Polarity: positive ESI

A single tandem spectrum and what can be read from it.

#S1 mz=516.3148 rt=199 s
80.054 | 5; 87.043 | 7; 89.060 | 94 C4H9O2+; 102.067 | 25; 109.104 | 5; 117.094 | 4; 119.084 | 10; 124.082 | 26; 131.069 | 9 C6H11O3+; 133.086 | 100 C6H13O3+; 134.089 | 8; 135.117 | 7 C10H15+; 145.046 | 4; 155.099 | 47; 165.126 | 4 C11H17O+; 166.088 | 10; 168.106 | 6; 177.111 | 69 C8H17O4+; 178.115 | 5; 193.157 | 6; 199.124 | 43; 210.117 | 9; 211.169 | 52 C13H23O2+; 219.126 | 7; 221.138 | 32 C10H21O5+; 232.132 | 4 C14H18NO2+; 243.149 | 8; 259.078 | 4; 265.161 | 5; 283.172 | 5; 293.174 | 5 C17H25O4+; 333.171 | 4; 353.221 | 5; 397.247 | 7; 513.282 | 8; 514.315 | 4
Assignment: Best ion formula, uncertain: C26H46NO9+. A better scan would help confirm this.
